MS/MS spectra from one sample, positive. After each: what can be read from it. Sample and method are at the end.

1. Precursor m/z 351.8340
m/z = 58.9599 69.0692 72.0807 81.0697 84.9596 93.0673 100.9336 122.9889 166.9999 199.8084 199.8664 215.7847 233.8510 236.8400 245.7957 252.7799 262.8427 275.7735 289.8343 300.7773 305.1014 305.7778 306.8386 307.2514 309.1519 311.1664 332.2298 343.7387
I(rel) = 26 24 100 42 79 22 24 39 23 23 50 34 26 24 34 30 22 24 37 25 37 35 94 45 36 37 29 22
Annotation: Reads as inorganic or metal-containing ion.

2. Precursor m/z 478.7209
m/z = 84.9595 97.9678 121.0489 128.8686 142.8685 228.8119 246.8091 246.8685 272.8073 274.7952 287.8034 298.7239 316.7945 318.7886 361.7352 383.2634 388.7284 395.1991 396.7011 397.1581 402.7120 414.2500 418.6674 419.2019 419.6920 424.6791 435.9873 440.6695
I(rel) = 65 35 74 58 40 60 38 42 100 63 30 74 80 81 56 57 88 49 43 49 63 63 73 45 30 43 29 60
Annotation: Reads as inorganic or metal-containing ion.

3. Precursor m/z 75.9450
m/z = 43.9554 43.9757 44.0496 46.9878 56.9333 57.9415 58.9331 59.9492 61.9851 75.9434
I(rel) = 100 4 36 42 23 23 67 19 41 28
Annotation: Reads as inorganic or metal-containing ion.

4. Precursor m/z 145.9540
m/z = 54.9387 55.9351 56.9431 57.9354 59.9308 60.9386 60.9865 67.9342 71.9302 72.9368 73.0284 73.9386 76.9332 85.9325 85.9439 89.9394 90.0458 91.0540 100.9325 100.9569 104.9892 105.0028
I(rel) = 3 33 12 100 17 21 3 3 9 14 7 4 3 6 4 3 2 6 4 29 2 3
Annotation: Reads as inorganic or metal-containing ion.

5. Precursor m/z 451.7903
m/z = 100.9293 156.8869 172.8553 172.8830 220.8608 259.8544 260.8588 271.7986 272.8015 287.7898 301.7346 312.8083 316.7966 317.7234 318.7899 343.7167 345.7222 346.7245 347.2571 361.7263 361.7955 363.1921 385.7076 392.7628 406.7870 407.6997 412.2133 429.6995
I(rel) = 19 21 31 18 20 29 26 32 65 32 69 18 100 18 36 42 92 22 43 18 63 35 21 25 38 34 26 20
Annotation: Reads as inorganic or metal-containing ion.

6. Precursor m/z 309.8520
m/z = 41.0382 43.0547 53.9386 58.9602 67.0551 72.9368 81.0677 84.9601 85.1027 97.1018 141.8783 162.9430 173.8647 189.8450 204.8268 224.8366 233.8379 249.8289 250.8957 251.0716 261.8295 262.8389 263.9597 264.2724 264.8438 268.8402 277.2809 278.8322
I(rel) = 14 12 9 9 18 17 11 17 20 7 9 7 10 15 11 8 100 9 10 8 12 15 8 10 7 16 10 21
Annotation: Reads as inorganic or metal-containing ion.

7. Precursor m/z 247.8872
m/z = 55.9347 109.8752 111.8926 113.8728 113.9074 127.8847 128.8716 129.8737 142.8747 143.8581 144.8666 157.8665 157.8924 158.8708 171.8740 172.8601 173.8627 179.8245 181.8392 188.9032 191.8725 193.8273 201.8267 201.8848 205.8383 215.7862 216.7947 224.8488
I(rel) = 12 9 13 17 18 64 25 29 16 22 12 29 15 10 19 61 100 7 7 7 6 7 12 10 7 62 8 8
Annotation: Reads as inorganic or metal-containing ion.

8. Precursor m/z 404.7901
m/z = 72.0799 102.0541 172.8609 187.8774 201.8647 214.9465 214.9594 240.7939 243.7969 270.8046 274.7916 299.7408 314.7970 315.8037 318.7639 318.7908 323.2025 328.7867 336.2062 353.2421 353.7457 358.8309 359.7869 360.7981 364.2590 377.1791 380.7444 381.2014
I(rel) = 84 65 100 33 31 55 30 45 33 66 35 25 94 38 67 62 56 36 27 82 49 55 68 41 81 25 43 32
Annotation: Reads as inorganic or metal-containing ion.

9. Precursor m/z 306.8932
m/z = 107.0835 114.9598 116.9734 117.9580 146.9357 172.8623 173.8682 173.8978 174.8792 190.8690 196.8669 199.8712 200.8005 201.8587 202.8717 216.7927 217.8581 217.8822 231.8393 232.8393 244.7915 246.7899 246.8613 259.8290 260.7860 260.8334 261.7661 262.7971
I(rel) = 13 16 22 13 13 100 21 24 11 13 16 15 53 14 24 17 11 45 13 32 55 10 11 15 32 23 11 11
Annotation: Reads as inorganic or metal-containing ion.

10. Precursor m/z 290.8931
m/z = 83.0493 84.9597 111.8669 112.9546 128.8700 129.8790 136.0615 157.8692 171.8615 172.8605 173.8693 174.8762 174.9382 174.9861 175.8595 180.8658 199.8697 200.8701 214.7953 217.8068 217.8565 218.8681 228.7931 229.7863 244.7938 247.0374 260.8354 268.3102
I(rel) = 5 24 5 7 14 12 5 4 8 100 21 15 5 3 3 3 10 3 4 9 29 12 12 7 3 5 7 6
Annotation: Reads as inorganic or metal-containing ion.

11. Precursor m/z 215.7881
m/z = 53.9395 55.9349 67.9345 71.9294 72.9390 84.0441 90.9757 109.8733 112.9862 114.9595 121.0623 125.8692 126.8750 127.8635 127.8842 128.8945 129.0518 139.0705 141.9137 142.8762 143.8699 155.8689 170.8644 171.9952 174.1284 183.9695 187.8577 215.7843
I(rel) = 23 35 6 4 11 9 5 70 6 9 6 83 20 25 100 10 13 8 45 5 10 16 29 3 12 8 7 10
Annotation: Reads as inorganic or metal-containing ion.

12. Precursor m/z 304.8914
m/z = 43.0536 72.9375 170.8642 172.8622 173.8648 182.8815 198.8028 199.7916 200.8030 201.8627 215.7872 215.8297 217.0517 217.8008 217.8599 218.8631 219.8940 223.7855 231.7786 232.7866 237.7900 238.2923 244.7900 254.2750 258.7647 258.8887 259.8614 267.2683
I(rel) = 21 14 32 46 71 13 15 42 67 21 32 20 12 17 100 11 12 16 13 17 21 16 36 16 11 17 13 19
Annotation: Reads as inorganic or metal-containing ion.

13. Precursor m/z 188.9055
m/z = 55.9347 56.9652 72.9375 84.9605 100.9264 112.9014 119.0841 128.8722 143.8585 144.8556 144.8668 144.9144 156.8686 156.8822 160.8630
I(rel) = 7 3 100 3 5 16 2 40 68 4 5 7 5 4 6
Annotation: Reads as inorganic or metal-containing ion.

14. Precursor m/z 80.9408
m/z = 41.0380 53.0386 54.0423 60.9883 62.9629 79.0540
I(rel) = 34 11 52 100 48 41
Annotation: Not annotated.

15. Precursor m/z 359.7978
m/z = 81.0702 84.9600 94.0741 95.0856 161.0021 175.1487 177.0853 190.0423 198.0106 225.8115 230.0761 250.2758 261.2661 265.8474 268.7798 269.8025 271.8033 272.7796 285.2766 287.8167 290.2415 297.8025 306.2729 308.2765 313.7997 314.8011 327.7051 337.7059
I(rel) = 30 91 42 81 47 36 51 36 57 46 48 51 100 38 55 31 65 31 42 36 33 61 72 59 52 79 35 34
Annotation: Low-mass fragments fit 95.0856 C7H11+, 81.0702 C6H9+.

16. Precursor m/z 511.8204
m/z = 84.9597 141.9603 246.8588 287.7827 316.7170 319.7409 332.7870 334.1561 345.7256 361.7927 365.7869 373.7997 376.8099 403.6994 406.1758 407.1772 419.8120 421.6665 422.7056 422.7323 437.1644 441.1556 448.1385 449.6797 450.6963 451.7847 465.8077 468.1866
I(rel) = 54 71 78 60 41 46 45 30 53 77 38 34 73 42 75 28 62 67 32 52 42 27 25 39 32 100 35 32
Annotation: Reads as inorganic or metal-containing ion.

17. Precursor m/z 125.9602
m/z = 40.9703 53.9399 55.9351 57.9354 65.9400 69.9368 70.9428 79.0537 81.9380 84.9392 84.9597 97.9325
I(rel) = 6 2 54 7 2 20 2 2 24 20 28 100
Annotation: Reads as inorganic or metal-containing ion.

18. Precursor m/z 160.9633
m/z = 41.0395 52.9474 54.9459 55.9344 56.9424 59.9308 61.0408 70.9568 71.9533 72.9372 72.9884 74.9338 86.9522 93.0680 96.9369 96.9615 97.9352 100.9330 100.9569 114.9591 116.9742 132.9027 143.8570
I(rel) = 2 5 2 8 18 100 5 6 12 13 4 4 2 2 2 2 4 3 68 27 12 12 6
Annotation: Reads as inorganic or metal-containing ion.

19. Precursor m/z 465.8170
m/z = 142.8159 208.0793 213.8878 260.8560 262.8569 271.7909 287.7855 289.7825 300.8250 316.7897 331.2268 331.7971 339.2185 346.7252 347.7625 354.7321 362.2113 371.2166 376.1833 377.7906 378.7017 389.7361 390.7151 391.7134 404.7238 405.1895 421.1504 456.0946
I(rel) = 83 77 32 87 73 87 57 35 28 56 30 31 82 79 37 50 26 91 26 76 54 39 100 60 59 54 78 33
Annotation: Reads as inorganic or metal-containing ion.

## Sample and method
Source: Homo sapiens
Acquired on: 6545 Q-TOF LC/MS
Study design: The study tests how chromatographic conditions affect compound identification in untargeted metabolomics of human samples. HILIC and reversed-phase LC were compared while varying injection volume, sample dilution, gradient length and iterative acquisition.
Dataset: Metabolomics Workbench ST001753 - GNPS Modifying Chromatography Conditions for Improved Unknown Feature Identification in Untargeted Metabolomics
Keywords: GNPS
MassIVE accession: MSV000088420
